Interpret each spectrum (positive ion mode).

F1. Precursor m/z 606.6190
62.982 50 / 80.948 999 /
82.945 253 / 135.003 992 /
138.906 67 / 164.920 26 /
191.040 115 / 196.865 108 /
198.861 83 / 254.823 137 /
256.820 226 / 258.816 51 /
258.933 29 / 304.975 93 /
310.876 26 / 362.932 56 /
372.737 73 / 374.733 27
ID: Likely inorganic or metal-containing ion. Estimated probability 0.80. Retention time: 24 s.

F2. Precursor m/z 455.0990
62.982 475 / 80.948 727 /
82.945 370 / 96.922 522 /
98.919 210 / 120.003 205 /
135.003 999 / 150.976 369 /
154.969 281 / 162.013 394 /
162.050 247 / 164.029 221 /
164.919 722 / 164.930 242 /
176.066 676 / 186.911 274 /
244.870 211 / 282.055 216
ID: Likely inorganic or metal-containing ion. A better scan would help confirm this. Estimated probability 0.77. Retention time: 24 s.

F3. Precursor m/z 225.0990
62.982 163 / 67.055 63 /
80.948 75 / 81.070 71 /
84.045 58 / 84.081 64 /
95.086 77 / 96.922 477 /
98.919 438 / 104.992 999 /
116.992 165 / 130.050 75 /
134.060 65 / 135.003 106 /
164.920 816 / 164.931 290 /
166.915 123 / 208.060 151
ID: Likely inorganic or metal-containing ion. A better scan would help confirm this. Estimated probability 0.78. Retention time: 24 s.

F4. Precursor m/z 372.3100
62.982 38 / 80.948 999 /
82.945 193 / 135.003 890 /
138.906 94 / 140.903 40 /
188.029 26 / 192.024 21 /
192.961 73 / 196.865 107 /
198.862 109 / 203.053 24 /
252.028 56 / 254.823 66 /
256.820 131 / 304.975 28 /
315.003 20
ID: Best ion formula, uncertain: C21H42NO4+. A better scan would help confirm this. Much of the strong signal is not assigned to this ion. Retention time: 25 s.

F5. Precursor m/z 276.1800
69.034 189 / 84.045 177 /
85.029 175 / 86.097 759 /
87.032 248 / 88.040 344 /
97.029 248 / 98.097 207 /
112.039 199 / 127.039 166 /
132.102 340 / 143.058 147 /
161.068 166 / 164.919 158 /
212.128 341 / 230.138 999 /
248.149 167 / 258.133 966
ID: Likely inorganic or metal-containing ion. A better scan would help confirm this. Estimated probability 0.78. Retention time: 25 s.

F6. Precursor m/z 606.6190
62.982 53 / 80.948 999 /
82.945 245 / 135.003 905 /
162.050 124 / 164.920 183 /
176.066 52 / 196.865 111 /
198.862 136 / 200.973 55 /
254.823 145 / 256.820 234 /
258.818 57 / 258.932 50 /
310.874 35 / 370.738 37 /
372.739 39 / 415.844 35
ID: Likely inorganic or metal-containing ion. Estimated probability 0.80. Retention time: 26 s.

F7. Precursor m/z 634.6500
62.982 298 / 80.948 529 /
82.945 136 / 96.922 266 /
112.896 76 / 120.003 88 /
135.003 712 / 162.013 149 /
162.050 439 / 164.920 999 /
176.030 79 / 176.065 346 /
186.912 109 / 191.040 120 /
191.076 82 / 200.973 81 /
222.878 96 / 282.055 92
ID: Likely inorganic or metal-containing ion. A better scan would help confirm this. Estimated probability 0.78. Retention time: 26 s.

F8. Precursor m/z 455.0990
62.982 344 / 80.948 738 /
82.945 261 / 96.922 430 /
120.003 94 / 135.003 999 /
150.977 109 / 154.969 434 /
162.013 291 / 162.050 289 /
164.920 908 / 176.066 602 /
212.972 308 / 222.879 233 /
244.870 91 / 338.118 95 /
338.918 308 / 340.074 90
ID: Likely inorganic or metal-containing ion. A better scan would help confirm this. Estimated probability 0.78. Retention time: 26 s.

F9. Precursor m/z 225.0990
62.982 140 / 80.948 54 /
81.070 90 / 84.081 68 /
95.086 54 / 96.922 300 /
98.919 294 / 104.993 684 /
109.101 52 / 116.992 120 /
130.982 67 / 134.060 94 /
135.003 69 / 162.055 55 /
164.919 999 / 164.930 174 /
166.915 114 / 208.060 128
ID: Likely inorganic or metal-containing ion. A better scan would help confirm this. Estimated probability 0.78. Retention time: 26 s.

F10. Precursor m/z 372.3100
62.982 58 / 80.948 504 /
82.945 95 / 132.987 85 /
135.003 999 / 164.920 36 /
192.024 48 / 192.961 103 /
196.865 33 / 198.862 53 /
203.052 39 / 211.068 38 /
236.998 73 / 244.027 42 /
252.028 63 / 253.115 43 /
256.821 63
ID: Best ion formula, uncertain: C21H42NO4+. A better scan would help confirm this. Much of the strong signal is not assigned to this ion. Retention time: 26 s.

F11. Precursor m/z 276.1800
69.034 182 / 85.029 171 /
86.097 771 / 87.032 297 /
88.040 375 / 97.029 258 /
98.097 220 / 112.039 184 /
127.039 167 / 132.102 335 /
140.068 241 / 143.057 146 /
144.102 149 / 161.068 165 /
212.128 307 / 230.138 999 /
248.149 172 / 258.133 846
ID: Likely inorganic or metal-containing ion. A better scan would help confirm this. Estimated probability 0.78. Retention time: 27 s.

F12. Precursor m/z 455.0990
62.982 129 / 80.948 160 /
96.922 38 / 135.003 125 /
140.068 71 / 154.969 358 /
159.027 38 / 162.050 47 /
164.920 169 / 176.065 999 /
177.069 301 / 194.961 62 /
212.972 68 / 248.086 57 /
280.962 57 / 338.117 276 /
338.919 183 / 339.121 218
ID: Likely inorganic or metal-containing ion. A better scan would help confirm this. Estimated probability 0.78. Retention time: 27 s.

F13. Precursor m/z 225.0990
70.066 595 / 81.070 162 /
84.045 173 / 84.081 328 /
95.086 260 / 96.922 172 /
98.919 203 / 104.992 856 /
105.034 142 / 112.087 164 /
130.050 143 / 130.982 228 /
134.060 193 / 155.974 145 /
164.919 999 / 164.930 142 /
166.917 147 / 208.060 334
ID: Likely inorganic or metal-containing ion. A better scan would help confirm this. Estimated probability 0.78. Retention time: 27 s.

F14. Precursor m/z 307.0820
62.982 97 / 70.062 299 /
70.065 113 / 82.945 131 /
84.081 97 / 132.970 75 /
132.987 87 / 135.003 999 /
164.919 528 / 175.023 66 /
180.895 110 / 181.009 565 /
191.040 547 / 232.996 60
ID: Small ions: 84.081 C5H10N+, 70.065 C4H8N+. Retention time: 27 s.

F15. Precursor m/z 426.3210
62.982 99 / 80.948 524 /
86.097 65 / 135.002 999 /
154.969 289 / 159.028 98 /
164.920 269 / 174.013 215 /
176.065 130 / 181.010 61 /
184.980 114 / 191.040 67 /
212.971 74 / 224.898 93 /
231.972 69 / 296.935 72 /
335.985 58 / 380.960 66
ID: Small ions: 86.097 C5H12N+. Retention time: 28 s.

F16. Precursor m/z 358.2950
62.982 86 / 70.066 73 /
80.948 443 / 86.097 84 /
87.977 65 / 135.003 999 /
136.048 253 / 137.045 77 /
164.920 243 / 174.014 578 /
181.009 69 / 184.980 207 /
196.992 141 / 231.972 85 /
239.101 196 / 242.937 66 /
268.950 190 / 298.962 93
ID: Best ion formula, uncertain: C20H40NO4+. The call may need more than this one scan. Much of the strong signal is not assigned to this ion. Retention time: 28 s.

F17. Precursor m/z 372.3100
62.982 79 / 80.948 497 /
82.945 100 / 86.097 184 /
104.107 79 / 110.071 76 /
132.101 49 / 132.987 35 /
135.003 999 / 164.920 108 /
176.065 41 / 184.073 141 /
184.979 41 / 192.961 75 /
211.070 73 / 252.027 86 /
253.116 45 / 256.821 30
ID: Best ion formula, uncertain: C21H42NO4+. A better scan would help confirm this. Much of the strong signal is not assigned to this ion. Retention time: 28 s.

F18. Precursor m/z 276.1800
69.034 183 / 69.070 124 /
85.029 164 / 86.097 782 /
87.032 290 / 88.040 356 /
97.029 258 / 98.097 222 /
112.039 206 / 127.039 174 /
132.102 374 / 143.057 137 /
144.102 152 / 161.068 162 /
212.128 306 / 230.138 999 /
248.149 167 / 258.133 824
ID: Likely inorganic or metal-containing ion. A better scan would help confirm this. Estimated probability 0.78. Retention time: 28 s.

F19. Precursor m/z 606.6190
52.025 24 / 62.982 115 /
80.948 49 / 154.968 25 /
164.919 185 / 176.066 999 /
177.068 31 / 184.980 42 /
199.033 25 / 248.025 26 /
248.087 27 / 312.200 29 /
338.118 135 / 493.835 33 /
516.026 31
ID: Likely inorganic or metal-containing ion. A better scan would help confirm this. Estimated probability 0.78. Retention time: 28 s.

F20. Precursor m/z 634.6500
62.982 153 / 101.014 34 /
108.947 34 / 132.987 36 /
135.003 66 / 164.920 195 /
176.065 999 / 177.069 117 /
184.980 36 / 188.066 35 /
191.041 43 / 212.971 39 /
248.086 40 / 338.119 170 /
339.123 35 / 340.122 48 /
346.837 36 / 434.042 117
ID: Likely inorganic or metal-containing ion. A better scan would help confirm this. Estimated probability 0.78. Retention time: 28 s.

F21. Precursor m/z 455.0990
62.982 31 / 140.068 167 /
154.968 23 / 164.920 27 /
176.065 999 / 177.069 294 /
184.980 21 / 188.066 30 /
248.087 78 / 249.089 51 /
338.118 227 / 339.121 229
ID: Likely inorganic or metal-containing ion. A better scan would help confirm this. Estimated probability 0.78. Retention time: 28 s.

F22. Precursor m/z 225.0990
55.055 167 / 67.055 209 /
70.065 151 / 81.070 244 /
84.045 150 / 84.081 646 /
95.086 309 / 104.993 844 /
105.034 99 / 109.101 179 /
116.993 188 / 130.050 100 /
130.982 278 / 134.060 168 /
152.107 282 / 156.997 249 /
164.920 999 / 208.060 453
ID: Likely inorganic or metal-containing ion. A better scan would help confirm this. Estimated probability 0.78. Retention time: 29 s.

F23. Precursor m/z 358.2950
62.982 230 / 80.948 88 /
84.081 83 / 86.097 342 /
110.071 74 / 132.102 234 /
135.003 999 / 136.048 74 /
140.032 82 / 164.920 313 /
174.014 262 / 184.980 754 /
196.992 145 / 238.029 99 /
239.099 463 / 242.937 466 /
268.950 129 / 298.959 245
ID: Small ions: 86.097 C5H12N+, 84.081 C5H10N+. Retention time: 29 s.

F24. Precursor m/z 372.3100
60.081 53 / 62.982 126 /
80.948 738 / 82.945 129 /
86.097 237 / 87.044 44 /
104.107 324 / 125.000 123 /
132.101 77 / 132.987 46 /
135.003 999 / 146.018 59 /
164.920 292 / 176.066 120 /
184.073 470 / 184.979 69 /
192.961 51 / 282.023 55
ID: Small ions: 104.107 C5H14NO+, 86.097 C5H12N+, 60.081 C3H10N+. Retention time: 29 s.

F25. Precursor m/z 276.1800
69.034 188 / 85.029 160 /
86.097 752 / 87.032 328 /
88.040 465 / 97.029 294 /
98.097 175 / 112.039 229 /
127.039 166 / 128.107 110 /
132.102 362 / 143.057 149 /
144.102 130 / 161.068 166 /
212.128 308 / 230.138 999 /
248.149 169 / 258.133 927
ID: Likely inorganic or metal-containing ion. A better scan would help confirm this. Estimated probability 0.78. Retention time: 29 s.

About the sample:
Source: Papio
Acquired on: Q Exactive
Preparation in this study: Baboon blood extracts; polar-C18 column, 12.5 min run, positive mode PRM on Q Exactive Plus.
Material: blood
Method: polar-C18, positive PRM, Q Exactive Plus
Dataset: Massive UTEP BB Pos PRM 04192019
